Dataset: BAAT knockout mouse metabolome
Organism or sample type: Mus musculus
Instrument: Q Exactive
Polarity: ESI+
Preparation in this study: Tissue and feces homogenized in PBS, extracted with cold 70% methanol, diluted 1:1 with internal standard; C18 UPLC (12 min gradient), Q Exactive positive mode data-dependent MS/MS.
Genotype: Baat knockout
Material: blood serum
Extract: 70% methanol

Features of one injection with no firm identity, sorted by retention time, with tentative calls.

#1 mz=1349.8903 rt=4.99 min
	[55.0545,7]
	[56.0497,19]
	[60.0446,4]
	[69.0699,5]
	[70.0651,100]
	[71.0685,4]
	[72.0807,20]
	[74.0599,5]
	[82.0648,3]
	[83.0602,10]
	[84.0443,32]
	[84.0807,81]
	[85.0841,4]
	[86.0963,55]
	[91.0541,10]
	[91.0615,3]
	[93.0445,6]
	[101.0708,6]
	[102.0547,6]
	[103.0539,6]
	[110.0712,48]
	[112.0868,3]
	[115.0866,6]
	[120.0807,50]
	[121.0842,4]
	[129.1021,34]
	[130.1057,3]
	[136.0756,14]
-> Low-mass fragments fit 136.0756 C8H10NO+, 129.1021 C6H13N2O+, 120.0807 C8H10N+, 115.0866 C5H11N2O+, 110.0712 C5H8N3+, 103.0539 C8H7+, 102.0547 C4H8NO2+, 101.0708 C4H9N2O+, 93.0445 C5H5N2+, 91.0541 C7H7+, 86.0963 C5H12N+, 84.0807 C5H10N+, 84.0443 C4H6NO+, 83.0602 C4H7N2+, 74.0599 C3H8NO+, 72.0807 C4H10N+, 70.0651 C4H8N+, 56.0497 C3H6N+, 55.0545 C4H7+. Commonly read as 120.0807 (phenylalanine immonium), 110.0712 (histidine immonium), 86.0963 (leucine or isoleucine immonium), though other structures fit.

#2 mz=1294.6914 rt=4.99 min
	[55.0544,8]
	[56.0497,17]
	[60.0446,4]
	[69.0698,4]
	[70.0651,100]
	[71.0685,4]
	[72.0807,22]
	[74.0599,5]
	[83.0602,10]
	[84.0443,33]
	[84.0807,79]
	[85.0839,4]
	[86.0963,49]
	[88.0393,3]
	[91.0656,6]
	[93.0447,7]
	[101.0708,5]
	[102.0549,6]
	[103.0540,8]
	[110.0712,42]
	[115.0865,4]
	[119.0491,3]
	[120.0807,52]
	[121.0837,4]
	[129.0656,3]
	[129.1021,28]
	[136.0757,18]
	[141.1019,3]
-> Low-mass fragments fit 136.0757 C8H10NO+, 129.1021 C6H13N2O+, 120.0807 C8H10N+, 110.0712 C5H8N3+, 103.0540 C8H7+, 102.0549 C4H8NO2+, 101.0708 C4H9N2O+, 93.0447 C5H5N2+, 86.0963 C5H12N+, 84.0807 C5H10N+, 84.0443 C4H6NO+, 83.0602 C4H7N2+, 72.0807 C4H10N+, 70.0651 C4H8N+, 56.0497 C3H6N+, 55.0544 C4H7+. Commonly read as 136.0757 (tyrosine immonium), 120.0807 (phenylalanine immonium), 110.0712 (histidine immonium), though other structures fit.

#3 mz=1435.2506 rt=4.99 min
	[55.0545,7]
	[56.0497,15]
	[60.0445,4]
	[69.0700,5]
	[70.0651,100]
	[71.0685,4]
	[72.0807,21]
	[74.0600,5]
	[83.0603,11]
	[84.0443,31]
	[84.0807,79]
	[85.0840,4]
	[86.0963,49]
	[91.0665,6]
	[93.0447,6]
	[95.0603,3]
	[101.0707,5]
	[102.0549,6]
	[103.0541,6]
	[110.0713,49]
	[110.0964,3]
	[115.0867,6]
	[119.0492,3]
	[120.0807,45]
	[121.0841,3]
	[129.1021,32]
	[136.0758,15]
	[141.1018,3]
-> Low-mass fragments fit 136.0758 C8H10NO+, 129.1021 C6H13N2O+, 120.0807 C8H10N+, 115.0867 C5H11N2O+, 110.0713 C5H8N3+, 103.0541 C8H7+, 102.0549 C4H8NO2+, 101.0707 C4H9N2O+, 93.0447 C5H5N2+, 86.0963 C5H12N+, 84.0807 C5H10N+, 84.0443 C4H6NO+, 83.0603 C4H7N2+, 74.0600 C3H8NO+, 72.0807 C4H10N+, 70.0651 C4H8N+, 56.0497 C3H6N+, 55.0545 C4H7+. Commonly read as 136.0758 (tyrosine immonium), 120.0807 (phenylalanine immonium), 110.0713 (histidine immonium), though other structures fit.

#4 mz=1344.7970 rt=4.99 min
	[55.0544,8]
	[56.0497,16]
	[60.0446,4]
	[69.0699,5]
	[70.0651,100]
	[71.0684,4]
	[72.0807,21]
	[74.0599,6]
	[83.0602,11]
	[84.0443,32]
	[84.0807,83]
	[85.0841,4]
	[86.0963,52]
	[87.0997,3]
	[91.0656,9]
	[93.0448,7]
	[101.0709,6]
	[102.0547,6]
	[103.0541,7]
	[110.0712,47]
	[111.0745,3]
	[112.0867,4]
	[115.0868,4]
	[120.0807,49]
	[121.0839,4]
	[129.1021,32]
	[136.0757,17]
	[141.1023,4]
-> Low-mass fragments fit 136.0757 C8H10NO+, 129.1021 C6H13N2O+, 120.0807 C8H10N+, 110.0712 C5H8N3+, 103.0541 C8H7+, 102.0547 C4H8NO2+, 101.0709 C4H9N2O+, 93.0448 C5H5N2+, 86.0963 C5H12N+, 84.0807 C5H10N+, 84.0443 C4H6NO+, 83.0602 C4H7N2+, 74.0599 C3H8NO+, 72.0807 C4H10N+, 70.0651 C4H8N+, 69.0699 C5H9+, 56.0497 C3H6N+, 55.0544 C4H7+. Commonly read as 136.0757 (tyrosine immonium), 120.0807 (phenylalanine immonium), 110.0712 (histidine immonium), though other structures fit.

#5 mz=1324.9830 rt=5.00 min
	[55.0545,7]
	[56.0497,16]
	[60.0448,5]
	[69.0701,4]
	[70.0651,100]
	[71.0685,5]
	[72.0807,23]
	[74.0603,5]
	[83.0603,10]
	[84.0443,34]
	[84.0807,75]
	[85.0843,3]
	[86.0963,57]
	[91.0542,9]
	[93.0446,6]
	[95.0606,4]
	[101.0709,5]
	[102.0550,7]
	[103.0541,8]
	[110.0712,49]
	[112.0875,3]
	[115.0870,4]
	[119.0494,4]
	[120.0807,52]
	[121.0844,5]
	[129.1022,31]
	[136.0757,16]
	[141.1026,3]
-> Low-mass fragments fit 136.0757 C8H10NO+, 129.1022 C6H13N2O+, 120.0807 C8H10N+, 110.0712 C5H8N3+, 103.0541 C8H7+, 102.0550 C4H8NO2+, 101.0709 C4H9N2O+, 93.0446 C5H5N2+, 91.0542 C7H7+, 86.0963 C5H12N+, 84.0807 C5H10N+, 84.0443 C4H6NO+, 83.0603 C4H7N2+, 72.0807 C4H10N+, 70.0651 C4H8N+, 56.0497 C3H6N+, 55.0545 C4H7+. Commonly read as 136.0757 (tyrosine immonium), 120.0807 (phenylalanine immonium), 110.0712 (histidine immonium), though other structures fit.

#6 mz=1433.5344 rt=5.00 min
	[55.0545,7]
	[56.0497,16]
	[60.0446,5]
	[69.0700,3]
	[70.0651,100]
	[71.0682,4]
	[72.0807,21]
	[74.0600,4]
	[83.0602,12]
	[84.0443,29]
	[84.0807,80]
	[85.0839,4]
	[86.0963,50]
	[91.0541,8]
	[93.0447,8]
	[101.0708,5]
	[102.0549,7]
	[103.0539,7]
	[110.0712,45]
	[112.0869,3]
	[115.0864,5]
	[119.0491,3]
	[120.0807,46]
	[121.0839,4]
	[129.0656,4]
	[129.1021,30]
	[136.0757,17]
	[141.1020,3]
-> Low-mass fragments fit 136.0757 C8H10NO+, 129.1021 C6H13N2O+, 120.0807 C8H10N+, 110.0712 C5H8N3+, 103.0539 C8H7+, 102.0549 C4H8NO2+, 101.0708 C4H9N2O+, 93.0447 C5H5N2+, 91.0541 C7H7+, 86.0963 C5H12N+, 84.0807 C5H10N+, 84.0443 C4H6NO+, 83.0602 C4H7N2+, 72.0807 C4H10N+, 70.0651 C4H8N+, 56.0497 C3H6N+, 55.0545 C4H7+. Commonly read as 136.0757 (tyrosine immonium), 120.0807 (phenylalanine immonium), 110.0712 (histidine immonium), though other structures fit.

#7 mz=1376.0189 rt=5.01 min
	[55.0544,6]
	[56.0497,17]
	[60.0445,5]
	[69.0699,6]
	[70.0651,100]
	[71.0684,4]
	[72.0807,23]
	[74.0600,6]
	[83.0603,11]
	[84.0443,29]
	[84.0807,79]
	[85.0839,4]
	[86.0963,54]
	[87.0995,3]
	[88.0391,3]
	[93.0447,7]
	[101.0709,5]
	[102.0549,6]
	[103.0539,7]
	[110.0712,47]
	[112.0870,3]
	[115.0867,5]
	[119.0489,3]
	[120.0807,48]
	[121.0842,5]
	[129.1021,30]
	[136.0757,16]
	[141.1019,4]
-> Low-mass fragments fit 136.0757 C8H10NO+, 129.1021 C6H13N2O+, 120.0807 C8H10N+, 110.0712 C5H8N3+, 103.0539 C8H7+, 102.0549 C4H8NO2+, 101.0709 C4H9N2O+, 93.0447 C5H5N2+, 86.0963 C5H12N+, 84.0807 C5H10N+, 84.0443 C4H6NO+, 83.0603 C4H7N2+, 74.0600 C3H8NO+, 72.0807 C4H10N+, 70.0651 C4H8N+, 69.0699 C5H9+, 56.0497 C3H6N+, 55.0544 C4H7+. Commonly read as 136.0757 (tyrosine immonium), 120.0807 (phenylalanine immonium), 110.0712 (histidine immonium), though other structures fit.

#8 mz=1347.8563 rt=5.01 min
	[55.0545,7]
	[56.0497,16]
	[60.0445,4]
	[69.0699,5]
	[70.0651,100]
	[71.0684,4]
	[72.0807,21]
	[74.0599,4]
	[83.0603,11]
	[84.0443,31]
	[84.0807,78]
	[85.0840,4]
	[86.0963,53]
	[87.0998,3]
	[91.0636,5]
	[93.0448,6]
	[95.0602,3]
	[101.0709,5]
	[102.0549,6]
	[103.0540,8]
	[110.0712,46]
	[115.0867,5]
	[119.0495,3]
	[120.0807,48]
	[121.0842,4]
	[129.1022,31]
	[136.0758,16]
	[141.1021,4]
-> Low-mass fragments fit 136.0758 C8H10NO+, 129.1022 C6H13N2O+, 120.0807 C8H10N+, 110.0712 C5H8N3+, 103.0540 C8H7+, 102.0549 C4H8NO2+, 101.0709 C4H9N2O+, 93.0448 C5H5N2+, 86.0963 C5H12N+, 84.0807 C5H10N+, 84.0443 C4H6NO+, 83.0603 C4H7N2+, 72.0807 C4H10N+, 70.0651 C4H8N+, 69.0699 C5H9+, 56.0497 C3H6N+, 55.0545 C4H7+. Commonly read as 136.0758 (tyrosine immonium), 120.0807 (phenylalanine immonium), 110.0712 (histidine immonium), though other structures fit.

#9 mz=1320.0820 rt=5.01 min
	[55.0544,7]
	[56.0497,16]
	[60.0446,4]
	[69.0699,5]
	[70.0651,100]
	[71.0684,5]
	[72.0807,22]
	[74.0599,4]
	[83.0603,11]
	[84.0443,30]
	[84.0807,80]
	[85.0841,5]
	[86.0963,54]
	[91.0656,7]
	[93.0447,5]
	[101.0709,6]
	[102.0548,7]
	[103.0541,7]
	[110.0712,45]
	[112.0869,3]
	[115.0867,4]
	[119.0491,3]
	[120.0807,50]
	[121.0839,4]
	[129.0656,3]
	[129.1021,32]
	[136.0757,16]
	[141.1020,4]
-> Low-mass fragments fit 136.0757 C8H10NO+, 129.1021 C6H13N2O+, 120.0807 C8H10N+, 110.0712 C5H8N3+, 103.0541 C8H7+, 102.0548 C4H8NO2+, 101.0709 C4H9N2O+, 93.0447 C5H5N2+, 86.0963 C5H12N+, 84.0807 C5H10N+, 84.0443 C4H6NO+, 83.0603 C4H7N2+, 72.0807 C4H10N+, 70.0651 C4H8N+, 56.0497 C3H6N+, 55.0544 C4H7+. Commonly read as 136.0757 (tyrosine immonium), 120.0807 (phenylalanine immonium), 110.0712 (histidine immonium), though other structures fit.

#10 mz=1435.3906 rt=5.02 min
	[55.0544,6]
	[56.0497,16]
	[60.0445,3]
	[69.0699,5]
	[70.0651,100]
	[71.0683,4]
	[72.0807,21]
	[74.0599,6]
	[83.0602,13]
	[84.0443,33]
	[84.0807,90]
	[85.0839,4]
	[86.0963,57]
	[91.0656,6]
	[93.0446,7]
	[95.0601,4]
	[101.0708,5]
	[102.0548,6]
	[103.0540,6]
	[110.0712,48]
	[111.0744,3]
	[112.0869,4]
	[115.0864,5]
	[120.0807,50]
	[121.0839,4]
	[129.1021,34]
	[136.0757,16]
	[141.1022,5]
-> Low-mass fragments fit 136.0757 C8H10NO+, 129.1021 C6H13N2O+, 120.0807 C8H10N+, 110.0712 C5H8N3+, 103.0540 C8H7+, 102.0548 C4H8NO2+, 93.0446 C5H5N2+, 86.0963 C5H12N+, 84.0807 C5H10N+, 84.0443 C4H6NO+, 83.0602 C4H7N2+, 74.0599 C3H8NO+, 72.0807 C4H10N+, 70.0651 C4H8N+, 69.0699 C5H9+, 56.0497 C3H6N+, 55.0544 C4H7+. Commonly read as 136.0757 (tyrosine immonium), 120.0807 (phenylalanine immonium), 110.0712 (histidine immonium), though other structures fit.

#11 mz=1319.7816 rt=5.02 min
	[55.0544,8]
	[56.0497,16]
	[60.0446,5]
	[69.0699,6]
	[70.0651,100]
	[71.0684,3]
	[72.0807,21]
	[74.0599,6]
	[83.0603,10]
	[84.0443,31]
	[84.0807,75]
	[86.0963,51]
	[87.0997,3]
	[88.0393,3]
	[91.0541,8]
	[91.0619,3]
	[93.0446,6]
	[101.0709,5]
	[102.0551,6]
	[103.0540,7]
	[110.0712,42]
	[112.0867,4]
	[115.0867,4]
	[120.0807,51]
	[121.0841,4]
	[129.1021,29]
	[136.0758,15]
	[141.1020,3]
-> Low-mass fragments fit 136.0758 C8H10NO+, 129.1021 C6H13N2O+, 120.0807 C8H10N+, 110.0712 C5H8N3+, 103.0540 C8H7+, 102.0551 C4H8NO2+, 101.0709 C4H9N2O+, 93.0446 C5H5N2+, 91.0541 C7H7+, 86.0963 C5H12N+, 84.0807 C5H10N+, 84.0443 C4H6NO+, 83.0603 C4H7N2+, 74.0599 C3H8NO+, 72.0807 C4H10N+, 70.0651 C4H8N+, 69.0699 C5H9+, 56.0497 C3H6N+, 55.0544 C4H7+. Commonly read as 120.0807 (phenylalanine immonium), 110.0712 (histidine immonium), 86.0963 (leucine or isoleucine immonium), though other structures fit.

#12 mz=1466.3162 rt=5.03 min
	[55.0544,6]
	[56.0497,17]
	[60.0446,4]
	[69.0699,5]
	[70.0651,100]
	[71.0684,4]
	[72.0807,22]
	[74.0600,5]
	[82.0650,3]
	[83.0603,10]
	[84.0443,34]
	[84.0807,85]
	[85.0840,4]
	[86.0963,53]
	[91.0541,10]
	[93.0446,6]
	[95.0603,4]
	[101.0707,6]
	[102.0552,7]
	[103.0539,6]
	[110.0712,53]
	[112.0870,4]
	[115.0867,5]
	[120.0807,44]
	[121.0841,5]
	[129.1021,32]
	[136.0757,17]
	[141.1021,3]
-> Low-mass fragments fit 136.0757 C8H10NO+, 129.1021 C6H13N2O+, 120.0807 C8H10N+, 115.0867 C5H11N2O+, 110.0712 C5H8N3+, 103.0539 C8H7+, 102.0552 C4H8NO2+, 101.0707 C4H9N2O+, 93.0446 C5H5N2+, 91.0541 C7H7+, 86.0963 C5H12N+, 84.0807 C5H10N+, 84.0443 C4H6NO+, 83.0603 C4H7N2+, 74.0600 C3H8NO+, 72.0807 C4H10N+, 70.0651 C4H8N+, 56.0497 C3H6N+, 55.0544 C4H7+. Commonly read as 136.0757 (tyrosine immonium), 120.0807 (phenylalanine immonium), 110.0712 (histidine immonium), though other structures fit.

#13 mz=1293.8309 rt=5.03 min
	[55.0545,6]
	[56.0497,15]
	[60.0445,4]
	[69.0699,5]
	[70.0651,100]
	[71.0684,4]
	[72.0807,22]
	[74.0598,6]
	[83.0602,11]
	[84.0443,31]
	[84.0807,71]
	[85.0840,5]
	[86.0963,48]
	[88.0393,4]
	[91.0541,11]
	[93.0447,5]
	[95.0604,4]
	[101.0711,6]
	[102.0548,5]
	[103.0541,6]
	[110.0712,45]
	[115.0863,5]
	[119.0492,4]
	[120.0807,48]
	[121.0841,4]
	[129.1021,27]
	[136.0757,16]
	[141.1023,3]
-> Low-mass fragments fit 136.0757 C8H10NO+, 129.1021 C6H13N2O+, 120.0807 C8H10N+, 110.0712 C5H8N3+, 103.0541 C8H7+, 102.0548 C4H8NO2+, 101.0711 C4H9N2O+, 93.0447 C5H5N2+, 91.0541 C7H7+, 86.0963 C5H12N+, 84.0807 C5H10N+, 84.0443 C4H6NO+, 83.0602 C4H7N2+, 74.0598 C3H8NO+, 72.0807 C4H10N+, 70.0651 C4H8N+, 69.0699 C5H9+, 56.0497 C3H6N+, 55.0545 C4H7+. Commonly read as 136.0757 (tyrosine immonium), 120.0807 (phenylalanine immonium), 110.0712 (histidine immonium), though other structures fit.

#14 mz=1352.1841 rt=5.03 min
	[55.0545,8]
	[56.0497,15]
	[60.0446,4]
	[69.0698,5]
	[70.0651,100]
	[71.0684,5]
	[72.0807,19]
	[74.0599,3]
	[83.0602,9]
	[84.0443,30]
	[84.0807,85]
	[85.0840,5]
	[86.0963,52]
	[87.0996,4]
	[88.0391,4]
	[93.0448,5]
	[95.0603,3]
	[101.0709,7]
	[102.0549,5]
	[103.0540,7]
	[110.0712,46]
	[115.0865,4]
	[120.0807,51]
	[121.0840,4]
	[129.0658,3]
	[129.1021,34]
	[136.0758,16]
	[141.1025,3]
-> Low-mass fragments fit 136.0758 C8H10NO+, 129.1021 C6H13N2O+, 120.0807 C8H10N+, 110.0712 C5H8N3+, 103.0540 C8H7+, 102.0549 C4H8NO2+, 101.0709 C4H9N2O+, 93.0448 C5H5N2+, 86.0963 C5H12N+, 84.0807 C5H10N+, 84.0443 C4H6NO+, 83.0602 C4H7N2+, 72.0807 C4H10N+, 70.0651 C4H8N+, 69.0698 C5H9+, 56.0497 C3H6N+, 55.0545 C4H7+. Commonly read as 136.0758 (tyrosine immonium), 120.0807 (phenylalanine immonium), 110.0712 (histidine immonium), though other structures fit.

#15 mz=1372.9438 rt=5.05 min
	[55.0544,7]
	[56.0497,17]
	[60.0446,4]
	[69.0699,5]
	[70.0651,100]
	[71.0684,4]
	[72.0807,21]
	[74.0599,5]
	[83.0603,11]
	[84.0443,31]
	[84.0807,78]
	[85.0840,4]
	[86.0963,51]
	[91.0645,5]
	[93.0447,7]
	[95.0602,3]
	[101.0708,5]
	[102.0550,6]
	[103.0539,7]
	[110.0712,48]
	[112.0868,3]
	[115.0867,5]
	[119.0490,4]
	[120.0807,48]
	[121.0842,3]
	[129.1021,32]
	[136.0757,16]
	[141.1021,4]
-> Low-mass fragments fit 136.0757 C8H10NO+, 129.1021 C6H13N2O+, 120.0807 C8H10N+, 110.0712 C5H8N3+, 103.0539 C8H7+, 102.0550 C4H8NO2+, 101.0708 C4H9N2O+, 93.0447 C5H5N2+, 86.0963 C5H12N+, 84.0807 C5H10N+, 84.0443 C4H6NO+, 83.0603 C4H7N2+, 72.0807 C4H10N+, 70.0651 C4H8N+, 69.0699 C5H9+, 56.0497 C3H6N+, 55.0544 C4H7+. Commonly read as 136.0757 (tyrosine immonium), 120.0807 (phenylalanine immonium), 110.0712 (histidine immonium), though other structures fit.

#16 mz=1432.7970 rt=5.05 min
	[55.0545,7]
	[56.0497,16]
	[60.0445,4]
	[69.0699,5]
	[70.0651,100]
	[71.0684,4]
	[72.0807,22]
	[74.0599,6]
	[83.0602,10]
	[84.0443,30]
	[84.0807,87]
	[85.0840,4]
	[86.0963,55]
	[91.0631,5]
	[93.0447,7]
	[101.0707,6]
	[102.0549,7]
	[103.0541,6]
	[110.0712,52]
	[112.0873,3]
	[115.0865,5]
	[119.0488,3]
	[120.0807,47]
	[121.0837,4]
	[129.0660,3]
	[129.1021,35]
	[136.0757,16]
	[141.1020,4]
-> Low-mass fragments fit 136.0757 C8H10NO+, 129.1021 C6H13N2O+, 120.0807 C8H10N+, 110.0712 C5H8N3+, 103.0541 C8H7+, 102.0549 C4H8NO2+, 101.0707 C4H9N2O+, 93.0447 C5H5N2+, 86.0963 C5H12N+, 84.0807 C5H10N+, 84.0443 C4H6NO+, 83.0602 C4H7N2+, 74.0599 C3H8NO+, 72.0807 C4H10N+, 70.0651 C4H8N+, 69.0699 C5H9+, 56.0497 C3H6N+, 55.0545 C4H7+. Commonly read as 136.0757 (tyrosine immonium), 120.0807 (phenylalanine immonium), 110.0712 (histidine immonium), though other structures fit.

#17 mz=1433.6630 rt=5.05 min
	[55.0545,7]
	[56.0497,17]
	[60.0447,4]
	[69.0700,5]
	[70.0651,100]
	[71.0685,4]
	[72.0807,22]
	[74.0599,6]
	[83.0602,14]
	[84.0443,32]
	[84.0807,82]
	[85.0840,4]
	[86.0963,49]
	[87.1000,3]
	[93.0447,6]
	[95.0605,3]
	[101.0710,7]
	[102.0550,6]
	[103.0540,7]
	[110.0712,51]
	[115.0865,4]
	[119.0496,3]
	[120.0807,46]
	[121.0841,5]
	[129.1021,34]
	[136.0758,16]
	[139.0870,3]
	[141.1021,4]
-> Low-mass fragments fit 136.0758 C8H10NO+, 129.1021 C6H13N2O+, 120.0807 C8H10N+, 110.0712 C5H8N3+, 103.0540 C8H7+, 102.0550 C4H8NO2+, 101.0710 C4H9N2O+, 93.0447 C5H5N2+, 86.0963 C5H12N+, 84.0807 C5H10N+, 84.0443 C4H6NO+, 83.0602 C4H7N2+, 74.0599 C3H8NO+, 72.0807 C4H10N+, 70.0651 C4H8N+, 56.0497 C3H6N+, 55.0545 C4H7+. Commonly read as 136.0758 (tyrosine immonium), 120.0807 (phenylalanine immonium), 110.0712 (histidine immonium), though other structures fit.

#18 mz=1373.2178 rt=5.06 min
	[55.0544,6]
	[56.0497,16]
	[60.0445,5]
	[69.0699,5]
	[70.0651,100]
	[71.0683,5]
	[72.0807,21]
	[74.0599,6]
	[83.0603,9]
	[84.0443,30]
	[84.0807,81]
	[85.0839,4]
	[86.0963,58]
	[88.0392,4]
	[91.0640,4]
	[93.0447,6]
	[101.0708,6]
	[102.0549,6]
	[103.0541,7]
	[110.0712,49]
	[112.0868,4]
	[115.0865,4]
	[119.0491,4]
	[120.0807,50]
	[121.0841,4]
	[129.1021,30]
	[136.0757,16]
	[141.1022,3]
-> Low-mass fragments fit 136.0757 C8H10NO+, 129.1021 C6H13N2O+, 120.0807 C8H10N+, 110.0712 C5H8N3+, 103.0541 C8H7+, 102.0549 C4H8NO2+, 101.0708 C4H9N2O+, 93.0447 C5H5N2+, 86.0963 C5H12N+, 84.0807 C5H10N+, 84.0443 C4H6NO+, 83.0603 C4H7N2+, 74.0599 C3H8NO+, 72.0807 C4H10N+, 70.0651 C4H8N+, 69.0699 C5H9+, 56.0497 C3H6N+, 55.0544 C4H7+. Commonly read as 136.0757 (tyrosine immonium), 120.0807 (phenylalanine immonium), 110.0712 (histidine immonium), though other structures fit.

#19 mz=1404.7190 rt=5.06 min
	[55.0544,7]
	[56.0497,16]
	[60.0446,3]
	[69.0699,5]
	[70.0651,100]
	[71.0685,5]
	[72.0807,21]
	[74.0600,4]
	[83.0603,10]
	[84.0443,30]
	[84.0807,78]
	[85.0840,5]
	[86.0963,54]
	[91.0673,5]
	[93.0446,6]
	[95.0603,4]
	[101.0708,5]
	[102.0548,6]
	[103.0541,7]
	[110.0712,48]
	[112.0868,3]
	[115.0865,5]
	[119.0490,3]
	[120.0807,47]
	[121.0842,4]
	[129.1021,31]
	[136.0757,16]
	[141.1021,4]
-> Low-mass fragments fit 136.0757 C8H10NO+, 129.1021 C6H13N2O+, 120.0807 C8H10N+, 110.0712 C5H8N3+, 103.0541 C8H7+, 102.0548 C4H8NO2+, 101.0708 C4H9N2O+, 93.0446 C5H5N2+, 86.0963 C5H12N+, 84.0807 C5H10N+, 84.0443 C4H6NO+, 83.0603 C4H7N2+, 72.0807 C4H10N+, 70.0651 C4H8N+, 69.0699 C5H9+, 56.0497 C3H6N+, 55.0544 C4H7+. Commonly read as 136.0757 (tyrosine immonium), 120.0807 (phenylalanine immonium), 110.0712 (histidine immonium), though other structures fit.
